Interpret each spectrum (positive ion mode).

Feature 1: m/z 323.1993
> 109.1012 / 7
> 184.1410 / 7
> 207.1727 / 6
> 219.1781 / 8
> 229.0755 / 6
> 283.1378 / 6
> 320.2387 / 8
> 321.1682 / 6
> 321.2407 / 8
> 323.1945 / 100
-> Best ion formula, uncertain: C20H28NaO2+. This ion alone may not settle the call. RT 7.6 min.

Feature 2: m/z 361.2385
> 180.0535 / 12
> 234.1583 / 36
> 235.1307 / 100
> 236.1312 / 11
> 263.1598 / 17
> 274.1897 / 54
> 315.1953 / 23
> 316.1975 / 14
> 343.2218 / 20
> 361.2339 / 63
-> Ion C20H34NaO4+, likely [M+Na]+ of C20H34O4; structure open. This scan alone may not settle the call. RT 7.4 min.
Peak assignments: 361.2339: C20H34NaO4+ precursor; 343.2218: C20H32NaO3+ loss of H2O; 315.1953: C18H28NaO3+ loss of C2H6O; 263.1598: C14H24NaO3+ loss of C6H10O

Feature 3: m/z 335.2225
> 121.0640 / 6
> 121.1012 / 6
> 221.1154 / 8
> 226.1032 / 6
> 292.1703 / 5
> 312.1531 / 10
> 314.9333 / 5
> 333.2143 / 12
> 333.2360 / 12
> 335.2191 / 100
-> Best ion formula, uncertain: C18H32NaO4+. This ion alone may not settle the call. RT 7.0 min.

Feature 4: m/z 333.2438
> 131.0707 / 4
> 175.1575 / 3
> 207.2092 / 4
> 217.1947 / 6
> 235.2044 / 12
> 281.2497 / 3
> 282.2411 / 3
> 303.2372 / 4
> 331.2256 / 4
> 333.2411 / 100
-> Best ion formula, uncertain: C21H33O3+. RT 8.0 min.

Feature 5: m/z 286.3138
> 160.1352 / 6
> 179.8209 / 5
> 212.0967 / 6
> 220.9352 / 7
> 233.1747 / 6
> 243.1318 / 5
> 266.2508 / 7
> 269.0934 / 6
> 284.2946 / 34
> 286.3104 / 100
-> Best ion formula, uncertain: C18H40NO+. This scan alone may not settle the call. RT 9.1 min.

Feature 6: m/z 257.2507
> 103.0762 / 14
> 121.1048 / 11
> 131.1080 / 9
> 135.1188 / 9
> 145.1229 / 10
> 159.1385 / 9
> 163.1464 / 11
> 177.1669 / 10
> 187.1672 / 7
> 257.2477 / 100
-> Best ion formula, uncertain: C16H33O2+. This scan alone may not settle the call. RT 8.8 min.

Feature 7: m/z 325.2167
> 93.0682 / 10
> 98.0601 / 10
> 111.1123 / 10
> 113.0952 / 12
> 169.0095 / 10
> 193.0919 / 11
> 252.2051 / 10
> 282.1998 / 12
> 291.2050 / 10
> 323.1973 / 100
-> The ion is C20H30NaO2+. This ion alone may not settle the call. RT 7.5 min.

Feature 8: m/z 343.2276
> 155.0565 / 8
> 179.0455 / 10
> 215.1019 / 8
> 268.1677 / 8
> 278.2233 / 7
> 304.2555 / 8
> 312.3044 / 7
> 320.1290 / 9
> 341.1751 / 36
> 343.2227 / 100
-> Best ion formula, uncertain: C22H31O3+. This scan alone may not settle the call. RT 7.5 min.

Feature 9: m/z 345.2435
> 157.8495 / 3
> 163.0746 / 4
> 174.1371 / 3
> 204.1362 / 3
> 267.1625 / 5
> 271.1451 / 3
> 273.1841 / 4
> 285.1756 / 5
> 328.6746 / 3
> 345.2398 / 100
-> Best ion formula, uncertain: C22H33O3+. This scan alone may not settle the call. RT 7.2 min.

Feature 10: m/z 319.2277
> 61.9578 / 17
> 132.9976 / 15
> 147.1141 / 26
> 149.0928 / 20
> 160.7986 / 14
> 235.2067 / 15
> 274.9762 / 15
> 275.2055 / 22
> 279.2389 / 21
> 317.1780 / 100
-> Best ion formula, uncertain: C20H31O3+. RT 7.5 min.

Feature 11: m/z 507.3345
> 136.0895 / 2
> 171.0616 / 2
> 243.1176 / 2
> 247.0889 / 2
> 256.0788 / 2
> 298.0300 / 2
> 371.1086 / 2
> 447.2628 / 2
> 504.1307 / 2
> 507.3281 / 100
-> Best ion formula, uncertain: C29H47O7+. This scan alone may not settle the call. RT 6.5 min.

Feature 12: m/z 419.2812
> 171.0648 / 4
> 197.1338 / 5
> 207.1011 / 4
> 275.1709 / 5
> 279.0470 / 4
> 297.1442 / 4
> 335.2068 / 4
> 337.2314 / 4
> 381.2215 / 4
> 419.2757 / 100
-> Best ion formula, uncertain: C23H40NaO5+. This ion alone may not settle the call. RT 6.5 min.

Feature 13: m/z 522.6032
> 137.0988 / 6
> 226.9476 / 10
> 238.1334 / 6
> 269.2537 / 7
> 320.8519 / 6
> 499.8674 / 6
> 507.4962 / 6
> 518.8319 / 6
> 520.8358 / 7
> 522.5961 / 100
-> Best ion formula, uncertain: C36H76N+. This scan alone may not settle the call. RT 8.6 min.

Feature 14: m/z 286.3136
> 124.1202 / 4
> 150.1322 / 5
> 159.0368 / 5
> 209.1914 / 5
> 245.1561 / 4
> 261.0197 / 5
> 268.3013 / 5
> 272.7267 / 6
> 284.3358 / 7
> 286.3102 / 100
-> Best ion formula, uncertain: C18H40NO+. This scan alone may not settle the call. RT 7.4 min.

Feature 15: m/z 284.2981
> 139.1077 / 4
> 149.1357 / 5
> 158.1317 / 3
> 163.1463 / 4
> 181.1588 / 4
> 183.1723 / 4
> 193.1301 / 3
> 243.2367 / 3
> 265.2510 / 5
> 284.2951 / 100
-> Best ion formula, uncertain: C18H38NO+. This scan alone may not settle the call. RT 8.9 min.

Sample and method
Organism or sample type: Cyanobacteria
Instrument: maXis
Preparation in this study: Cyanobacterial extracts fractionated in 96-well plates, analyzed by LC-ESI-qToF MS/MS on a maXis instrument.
Method: LC-ESI-qToF MS/MS, maXis
Study: Cyanobacteria
